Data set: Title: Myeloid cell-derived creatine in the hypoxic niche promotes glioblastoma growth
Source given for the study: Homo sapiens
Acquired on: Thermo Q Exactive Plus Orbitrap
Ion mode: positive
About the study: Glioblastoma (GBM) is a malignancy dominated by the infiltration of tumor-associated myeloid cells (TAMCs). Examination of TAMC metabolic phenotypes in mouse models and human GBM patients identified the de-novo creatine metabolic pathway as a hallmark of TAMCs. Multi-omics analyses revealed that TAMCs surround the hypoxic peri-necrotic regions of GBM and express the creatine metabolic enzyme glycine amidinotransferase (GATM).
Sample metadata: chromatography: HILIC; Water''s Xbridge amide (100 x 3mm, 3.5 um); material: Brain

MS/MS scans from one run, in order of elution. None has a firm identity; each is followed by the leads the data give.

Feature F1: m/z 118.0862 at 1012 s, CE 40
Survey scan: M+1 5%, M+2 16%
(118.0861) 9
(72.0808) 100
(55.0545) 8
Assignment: Ion formula C5H12NO2+; adduct and structure open. Class: Carboxylic acids and derivatives. Estimated probability 1.00.
Annotated peaks: 118.0861 precursor | 72.0808 C4H10N+ loss of CH2O2 | 55.0545 C4H7+ loss of CH5NO2

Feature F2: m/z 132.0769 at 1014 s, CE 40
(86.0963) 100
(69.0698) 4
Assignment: Best ion formula, uncertain: C4H10N3O2+. Another ion of the same compound would help confirm this. Much of the strong signal is not assigned to this ion. The spectrum may be mixed.

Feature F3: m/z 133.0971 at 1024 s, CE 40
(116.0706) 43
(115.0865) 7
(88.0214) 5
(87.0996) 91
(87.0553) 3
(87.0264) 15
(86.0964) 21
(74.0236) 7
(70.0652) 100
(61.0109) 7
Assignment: [M+NH4]+ of C5H9NO2; best candidate, uncertain: Proline, O=C(O)C1CCCN1. Another ion of the same compound would help confirm this. Estimated probability 0.57. The spectrum may be mixed.
Annotated peaks: 116.0706 C5H10NO2+ loss of NH3 | 115.0865 C5H11N2O+ loss of H2O | 74.0236 C2H4NO2+ loss of C3H9N | 70.0652 C4H8N+ loss of CH5NO2

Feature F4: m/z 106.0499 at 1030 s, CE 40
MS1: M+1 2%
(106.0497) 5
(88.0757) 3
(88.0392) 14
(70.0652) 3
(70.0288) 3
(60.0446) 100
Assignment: [M+H]+ of C3H7NO3; a weak lead is SERINE, NC(CO)C(=O)O or something close to it. Class: Carboxylic acids and derivatives. Estimated probability 0.67.
Annotated peaks: 106.0497 precursor | 88.0392 C3H6NO2+ loss of H2O | 60.0446 C2H6NO+ loss of CH2O2
Ranked candidates for C3H7NO3 [M+H]+: SERINE, NC(CO)C(=O)O (42%) | none of these (58%)

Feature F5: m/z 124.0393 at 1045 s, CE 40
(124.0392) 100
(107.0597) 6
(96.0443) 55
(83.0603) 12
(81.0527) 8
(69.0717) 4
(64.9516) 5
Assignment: [M+H]+ of C6H5NO2; best candidate, uncertain: Picolinic acid, O=C(O)c1ccccn1. Estimated probability 0.53. The spectrum may be mixed.
Annotated peaks: 124.0392 precursor | 96.0443 C5H6NO+ loss of CO
Ranked candidates for C6H5NO2 [M+H]+: Picolinic acid, O=C(O)c1ccccn1 (53%) | none of these (47%)

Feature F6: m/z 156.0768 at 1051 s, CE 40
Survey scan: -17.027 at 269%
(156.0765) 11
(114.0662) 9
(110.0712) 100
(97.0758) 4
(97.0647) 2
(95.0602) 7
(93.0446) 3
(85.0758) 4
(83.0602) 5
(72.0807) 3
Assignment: Likely histidine, NC(Cc1c[nH]cn1)C(=O)O (C6H9N3O2, [M+H]+). Class: Carboxylic acids and derivatives. Estimated probability 0.88.
Annotated peaks: 156.0765 precursor | 114.0662 C4H8N3O+ loss of C2H2O | 110.0712 C5H8N3+ histidine immonium | 95.0602 C5H7N2+ loss of CH3NO2 | 83.0602 C4H7N2+ loss of C2H3NO2
Ranked candidates for C6H9N3O2 [M+H]+: histidine, NC(Cc1c[nH]cn1)C(=O)O (88%) | none of these (12%)

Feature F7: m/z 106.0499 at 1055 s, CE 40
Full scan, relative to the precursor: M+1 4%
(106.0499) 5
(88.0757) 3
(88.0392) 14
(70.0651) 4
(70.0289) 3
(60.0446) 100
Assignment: [M+H]+ of C3H7NO3; a weak lead is SERINE, NC(CO)C(=O)O or something close to it. Class: Carboxylic acids and derivatives. Estimated probability 0.67.
Annotated peaks: 106.0499 precursor | 88.0392 C3H6NO2+ loss of H2O | 60.0446 C2H6NO+ loss of CH2O2
Ranked candidates for C3H7NO3 [M+H]+: SERINE, NC(CO)C(=O)O (42%) | none of these (58%)

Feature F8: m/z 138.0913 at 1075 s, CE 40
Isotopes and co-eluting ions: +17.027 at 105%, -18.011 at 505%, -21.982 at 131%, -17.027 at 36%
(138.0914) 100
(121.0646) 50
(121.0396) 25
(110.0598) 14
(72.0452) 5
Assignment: Ion C8H12NO+, likely [M+H]+ of C8H11NO; structure open. Estimated probability 0.86.
Annotated peaks: 138.0914 precursor | 121.0646 C8H9O+ loss of NH3 | 110.0598 C6H8NO+ loss of C2H4 | 72.0452 C3H6NO+ loss of C5H6
Ranked candidates for C8H11NO [M+H]+: Tyramine, NCCc1ccc(O)cc1 (30%) | none of these (70%)

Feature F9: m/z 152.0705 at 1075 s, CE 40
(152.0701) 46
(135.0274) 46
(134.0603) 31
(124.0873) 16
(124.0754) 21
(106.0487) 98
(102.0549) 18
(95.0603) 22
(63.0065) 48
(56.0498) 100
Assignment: Ion formula C8H10NO2+; adduct and structure open. The spectrum may be mixed.

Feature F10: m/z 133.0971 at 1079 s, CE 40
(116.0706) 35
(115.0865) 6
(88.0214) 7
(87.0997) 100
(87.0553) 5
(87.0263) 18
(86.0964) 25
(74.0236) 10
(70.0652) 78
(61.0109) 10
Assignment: Ion formula C5H13N2O2+; adduct and structure open. The spectrum may be mixed.

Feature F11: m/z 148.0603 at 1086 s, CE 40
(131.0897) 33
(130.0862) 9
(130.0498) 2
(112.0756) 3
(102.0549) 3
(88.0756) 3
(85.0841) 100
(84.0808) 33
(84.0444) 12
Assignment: Ion formula C5H10NO4+; adduct and structure open. Much of the strong signal is not assigned to this ion. The spectrum may be mixed.

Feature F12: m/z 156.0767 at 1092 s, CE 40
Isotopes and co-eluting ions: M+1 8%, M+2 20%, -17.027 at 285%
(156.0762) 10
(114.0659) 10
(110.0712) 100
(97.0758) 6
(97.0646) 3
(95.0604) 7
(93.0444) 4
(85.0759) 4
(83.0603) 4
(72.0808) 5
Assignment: Likely histidine, NC(Cc1c[nH]cn1)C(=O)O (C6H9N3O2, [M+H]+). Class: Carboxylic acids and derivatives. Estimated probability 0.87.
Annotated peaks: 156.0762 precursor | 114.0659 C4H8N3O+ loss of C2H2O | 110.0712 C5H8N3+ histidine immonium | 97.0758 C5H9N2+ loss of CHNO2 | 95.0604 C5H7N2+ loss of CH3NO2 | 72.0808 C4H10N+ loss of C2N2O2
Ranked candidates for C6H9N3O2 [M+H]+: histidine, NC(Cc1c[nH]cn1)C(=O)O (87%) | none of these (13%)

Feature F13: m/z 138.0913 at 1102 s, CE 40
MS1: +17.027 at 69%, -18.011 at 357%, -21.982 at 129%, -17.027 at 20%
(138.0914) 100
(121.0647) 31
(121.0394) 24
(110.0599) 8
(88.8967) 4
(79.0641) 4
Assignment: Ion C8H12NO+, likely [M+H]+ of C8H11NO; structure open. Estimated probability 0.82.
Annotated peaks: 138.0914 precursor | 121.0647 C8H9O+ loss of NH3 | 110.0599 C6H8NO+ loss of C2H4
Ranked candidates for C8H11NO [M+H]+: Tyramine, NCCc1ccc(O)cc1 (23%) | 2-(6-aminocyclohexa-2,4-dien-1-ylidene)ethanol, NC1C=CC=CC1=CCO (4%) | none of these (73%)

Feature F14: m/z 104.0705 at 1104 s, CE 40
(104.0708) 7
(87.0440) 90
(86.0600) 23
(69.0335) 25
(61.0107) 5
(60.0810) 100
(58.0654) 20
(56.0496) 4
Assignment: Ion C4H10NO2+, likely [M+H]+ of C4H9NO2; structure open. Estimated probability 0.88. The spectrum may be mixed.
Annotated peaks: 104.0708 precursor | 87.0440 C4H7O2+ loss of NH3 | 86.0600 C4H8NO+ loss of H2O | 69.0335 C4H5O+ loss of H2O + NH3 | 60.0810 C3H10N+ loss of CO2 | 58.0654 C3H8N+ loss of CH2O2
Ranked candidates for C4H9NO2 [M+H]+: gamma-Aminobutyric acid, NCCCC(=O)O (31%) | 3-Aminobutanoic acid, CC(N)CC(=O)O (4%) | none of these (65%)

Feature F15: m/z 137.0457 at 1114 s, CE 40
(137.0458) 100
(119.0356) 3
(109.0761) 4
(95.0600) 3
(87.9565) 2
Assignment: Best ion formula, uncertain: C5H5N4O+. The spectrum may be mixed.

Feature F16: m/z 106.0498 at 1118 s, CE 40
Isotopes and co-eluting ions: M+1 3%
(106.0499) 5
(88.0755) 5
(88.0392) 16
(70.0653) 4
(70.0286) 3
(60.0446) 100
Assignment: [M+H]+ of C3H7NO3; best candidate, uncertain: SERINE, NC(CO)C(=O)O. Class: Carboxylic acids and derivatives. Estimated probability 0.52.
Annotated peaks: 106.0499 precursor | 88.0392 C3H6NO2+ loss of H2O | 60.0446 C2H6NO+ loss of CH2O2
Ranked candidates for C3H7NO3 [M+H]+: SERINE, NC(CO)C(=O)O (52%) | none of these (48%)

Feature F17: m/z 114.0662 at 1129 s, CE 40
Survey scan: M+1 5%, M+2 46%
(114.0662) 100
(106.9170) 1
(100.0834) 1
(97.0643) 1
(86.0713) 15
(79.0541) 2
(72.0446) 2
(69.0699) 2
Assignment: [M+H]+ of C4H7N3O; a weak lead is Creatinine, CN1CC(=O)NC1=N or something close to it. Class: Carboxylic acids and derivatives. Estimated probability 0.52.
Annotated peaks: 114.0662 precursor | 86.0713 C3H8N3+ loss of CO | 72.0446 C3H6NO+ loss of CH2N2
Ranked candidates: Creatinine, CN1CC(=O)NC1=N as [M+H]+ (37%) | Creatine, CN(CC(=O)O)C(=N)N as [M+H-H2O]+ (7%) | none of these (56%)

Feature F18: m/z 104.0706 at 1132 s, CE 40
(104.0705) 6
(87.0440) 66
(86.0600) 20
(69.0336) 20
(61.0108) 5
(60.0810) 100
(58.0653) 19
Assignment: Ion C4H10NO2+, likely [M+H]+ of C4H9NO2; structure open. Estimated probability 0.88. The spectrum may be mixed.
Annotated peaks: 104.0705 precursor | 87.0440 C4H7O2+ loss of NH3 | 86.0600 C4H8NO+ loss of H2O | 69.0336 C4H5O+ loss of H2O + NH3 | 60.0810 C3H10N+ loss of CO2 | 58.0653 C3H8N+ loss of CH2O2
Ranked candidates for C4H9NO2 [M+H]+: gamma-Aminobutyric acid, NCCCC(=O)O (31%) | 3-Aminobutanoic acid, CC(N)CC(=O)O (4%) | none of these (65%)
